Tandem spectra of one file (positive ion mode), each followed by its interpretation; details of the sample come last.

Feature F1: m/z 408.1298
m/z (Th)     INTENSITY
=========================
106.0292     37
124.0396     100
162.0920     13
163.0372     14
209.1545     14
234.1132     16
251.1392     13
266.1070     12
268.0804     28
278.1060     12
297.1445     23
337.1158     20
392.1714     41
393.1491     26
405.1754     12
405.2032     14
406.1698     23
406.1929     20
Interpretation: The ion is C19H22NO9+. This scan alone may not settle the call. Elutes at 196 s.

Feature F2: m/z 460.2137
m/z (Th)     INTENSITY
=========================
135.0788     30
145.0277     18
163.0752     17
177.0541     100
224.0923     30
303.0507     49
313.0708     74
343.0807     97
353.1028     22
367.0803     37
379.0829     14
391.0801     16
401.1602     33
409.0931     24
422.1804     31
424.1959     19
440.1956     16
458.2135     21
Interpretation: Not annotated. Elutes at 231 s.

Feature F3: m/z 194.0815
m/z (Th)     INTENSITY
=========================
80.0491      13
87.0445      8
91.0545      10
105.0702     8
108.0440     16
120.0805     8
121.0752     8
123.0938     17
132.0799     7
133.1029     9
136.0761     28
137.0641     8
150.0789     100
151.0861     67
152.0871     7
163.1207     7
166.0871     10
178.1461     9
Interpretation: Tentative composition C10H12NO3+. Some main peaks are unassigned, so the spectrum may be mixed. Elutes at 235 s.

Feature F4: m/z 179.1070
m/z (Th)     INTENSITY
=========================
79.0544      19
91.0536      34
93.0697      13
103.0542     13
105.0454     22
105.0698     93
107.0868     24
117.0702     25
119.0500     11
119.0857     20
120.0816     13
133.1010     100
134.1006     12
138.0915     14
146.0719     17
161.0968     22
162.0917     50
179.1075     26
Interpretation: Precursor loses H2O to 161.0968, CH2O2 to 133.1010, C2H4O2 to 119.0857. Small ions: 138.0915 C8H12NO+, 133.1010 C10H13+, 119.0857 C9H11+, 117.0702 C9H9+, 105.0698 C8H9+, 103.0542 C8H7+, 93.0697 C7H9+, 79.0544 C6H7+. Elutes at 222 s.

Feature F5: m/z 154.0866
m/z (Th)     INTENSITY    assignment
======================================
77.0390      9            C6H5+ loss of C2H7NO2
80.0285      4
80.0500      76           C5H6N+ loss of C3H6O2
81.0534      6
95.0494      34           C6H7O+ loss of C2H5NO
96.0483      3
97.0283      8            C5H5O2+ loss of C3H7N
98.0335      3
105.0444     33
105.0677     3
107.0135     4
108.0443     100          C6H6NO+ loss of C2H6O
109.0477     7
111.0430     4
121.0398     3
123.0428     3
125.0221     15
140.0468     11
Interpretation: Ion C8H12NO2+, likely [M+H]+ of C8H11NO2; structure open. Estimated probability 0.87. Elutes at 216 s.
Possible structures for C8H11NO2 [M+H]+ (probability): N-ethoxy-N-phenylhydroxylamine, CCON(O)c1ccccc1 (0.27); other (0.73)

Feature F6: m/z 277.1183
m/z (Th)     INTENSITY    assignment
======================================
84.0457      15
103.0527     9
120.0807     100          C8H10N+
121.0850     7
122.0959     6            C8H12N+
131.0471     5
146.0566     6
150.0923     5            C9H12NO+
162.0559     4            C9H8NO2+
166.0870     16           C9H12NO2+
185.1077     7            C12H13N2+ loss of C2H4O4
186.0919     8            C12H12NO+ loss of C2H5NO3
190.0898     9
230.1196     4
231.1120     19           C13H15N2O2+ loss of CH2O2
232.1232     4
275.1436     4
277.1181     21           precursor
Interpretation: Ion C14H17N2O4+, likely [M+H]+ of C14H16N2O4; structure open. Likely class: Carboxylic acids and derivatives. Estimated probability 0.90. Elutes at 201 s.
Possible structures for C14H18N2O5 [M+H-H2O]+ (probability): Glutamylphenylalanine, NC(CCC(=O)NC(Cc1ccccc1)C(=O)O)C(=O)O (0.10); other (0.90)

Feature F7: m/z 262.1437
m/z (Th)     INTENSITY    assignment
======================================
91.0540      5            C7H7+
103.0555     7
105.0340     11           C7H5O+
107.0488     4
112.0397     7            C5H6NO2+
119.0843     4
122.0967     14           C8H12N+
123.0807     14           C8H11O+
135.0803     5            C9H11O+
140.1072     100          C8H14NO+
141.1095     8
145.1037     5
147.0786     4
159.0808     6            C11H11O+
175.0757     5            C11H11O2+ loss of C4H9NO
219.1133     5
260.1462     5
262.1444     40           precursor
Interpretation: Ion C15H20NO3+, likely [M+H]+ of C15H19NO3; structure open. Likely class: Benzene and substituted derivatives. Estimated probability 0.90. Elutes at 188 s.
Possible structures for C15H19NO3 [M+H]+ (probability): CN1C2CC(O)CC1C(OC(=O)c1ccccc1)C2 (0.09); CN1C2CC(OC(=O)c3ccccc3)CC1C(O)C2 (0.06); Hydroxytropacocaine, CN1C2CCC1(O)CC(OC(=O)c1ccccc1)C2 (0.03); other (0.82)

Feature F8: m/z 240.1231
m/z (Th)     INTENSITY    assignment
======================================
94.0653      3
103.0550     9            C8H7+
105.0671     3
107.0506     3
126.0551     100          C6H8NO2+
127.0579     6
131.0514     4
138.0555     7            C7H8NO2+
144.0806     8            C10H10N+ loss of C2H8O4
152.0704     11           C8H10NO2+ loss of C4H8O2
164.0713     3
169.0793     5
192.0671     3
194.0823     5
194.1173     22           C11H16NO2+ loss of CH2O2
195.1197     2
215.0809     7
240.1233     19           precursor
Interpretation: Ion C12H18NO4+, likely [M+H]+ of C12H17NO4; structure open. Likely class: Carboxylic acids and derivatives. This scan alone may not settle the call. Estimated probability 0.93. Elutes at 187 s.
Possible structures for C12H17NO4 [M+H]+ (probability): Cc1c(O)c(=O)ccn1C(CC(C)C)C(=O)O (0.12); Cc1cc(O)cc(=O)n1C(CC(C)C)C(=O)O (0.09); CCC(C)C(C(=O)O)n1ccc(=O)c(O)c1C (0.04); other (0.75)

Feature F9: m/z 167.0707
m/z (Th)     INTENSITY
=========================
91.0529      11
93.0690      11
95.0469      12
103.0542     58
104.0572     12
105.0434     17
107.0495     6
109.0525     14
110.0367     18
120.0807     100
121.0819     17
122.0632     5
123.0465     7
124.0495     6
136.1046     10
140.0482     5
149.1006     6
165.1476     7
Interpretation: Precursor loses CH2O2 + H2O to 103.0542, C2H2O3 to 93.0690. Small ions: 107.0495 C7H7O+, 103.0542 C8H7+. Elutes at 204 s.

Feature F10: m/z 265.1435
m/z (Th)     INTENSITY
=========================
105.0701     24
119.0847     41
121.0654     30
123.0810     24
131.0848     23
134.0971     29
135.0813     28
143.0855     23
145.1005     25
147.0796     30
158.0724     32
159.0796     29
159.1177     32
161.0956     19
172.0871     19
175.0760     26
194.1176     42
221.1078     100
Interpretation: Ion C15H21O4+, likely [M+H]+ of C15H20O4; structure open. Elutes at 190 s.

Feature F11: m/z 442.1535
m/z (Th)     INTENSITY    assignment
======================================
91.0546      5            C7H7+
121.0280     12           C7H5O2+
122.0962     39           C8H12N+
123.1002     4
140.1065     8            C8H14NO+
200.9852     2
224.1646     34           C13H22NO2+
225.1677     4
260.1290     4            C15H18NO3+
362.1965     100          C20H28NO5+ loss of SO3
363.1993     21
364.2006     3
442.1536     31           precursor
Interpretation: Ion C20H28NO8S+, likely [M+H]+ of C20H27NO8S; structure open. Likely class: Benzene and substituted derivatives. Estimated probability 0.85. Elutes at 236 s.

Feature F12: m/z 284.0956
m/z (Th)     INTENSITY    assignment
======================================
118.0651     81           C8H8N+
120.0802     100          C8H10N+
130.0642     53           C9H8N+
136.0757     25           C8H10NO+
142.0866     44           C7H12NO2+
146.0601     77           C9H8NO+
148.0762     67           C9H10NO+
149.0249     29
150.0571     32
164.0708     43           C9H10NO2+
174.0553     43           C10H8NO2+
177.0592     41
181.0877     28           C13H11N+•
192.0658     57           C10H10NO3+ loss of C3H8OS
199.1241     42
227.1171     35
265.0982     38
267.1147     36
Interpretation: Ion C13H18NO4S+, likely [M+H]+ of C13H17NO4S; structure open. Likely class: Carboxylic acids and derivatives. This scan alone may not settle the call. Estimated probability 0.85. Elutes at 180 s.
Possible structures for C13H17NO4S [M+H]+ (probability): COc1cc(C=CCSCC(N)C(=O)O)ccc1O (0.11); COc1cc(C=CCNC(CS)C(=O)O)ccc1O (0.03); other (0.86)

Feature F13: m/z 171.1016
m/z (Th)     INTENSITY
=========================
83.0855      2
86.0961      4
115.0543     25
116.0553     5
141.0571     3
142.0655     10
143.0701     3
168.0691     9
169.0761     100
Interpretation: Not annotated. Elutes at 179 s.

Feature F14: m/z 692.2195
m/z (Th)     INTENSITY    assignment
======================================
115.0393     7            C5H7O3+
127.0390     8            C6H7O3+
130.0859     20           C6H12NO2+
133.0495     10           C5H9O4+
145.0500     7            C6H9O4+
238.1075     23           C12H16NO4+
256.1177     90           C12H18NO5+
257.1209     13
274.1266     40
287.0547     100          C15H11O6+
288.0591     16
303.0506     28           C15H11O7+
370.1496     9            C17H24NO8+
388.1604     19           C17H26NO9+
406.1697     46           C17H28NO10+
407.1750     10
560.1777     9            C27H30NO12+
692.2191     92           precursor
Interpretation: Tentative composition C32H38NO16+. Estimated probability 0.55. Elutes at 227 s.

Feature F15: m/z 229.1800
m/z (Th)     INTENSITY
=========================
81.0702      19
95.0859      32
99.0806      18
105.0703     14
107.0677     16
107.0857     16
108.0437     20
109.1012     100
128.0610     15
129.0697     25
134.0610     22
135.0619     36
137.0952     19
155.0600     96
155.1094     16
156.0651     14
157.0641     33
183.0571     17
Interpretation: The ion is C13H25O3+. Some main peaks are unassigned, so the spectrum may be mixed. Elutes at 219 s.

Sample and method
Source given for the study: food metagenome
MS platform: maXis
Material: paprika_ground
Setting: solid material, frozen
Food category: food_source_plant
Method: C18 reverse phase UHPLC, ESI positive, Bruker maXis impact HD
Extract: ethanol-water (19:1)
Project: GFOP - Food - Beverage - Data set 1
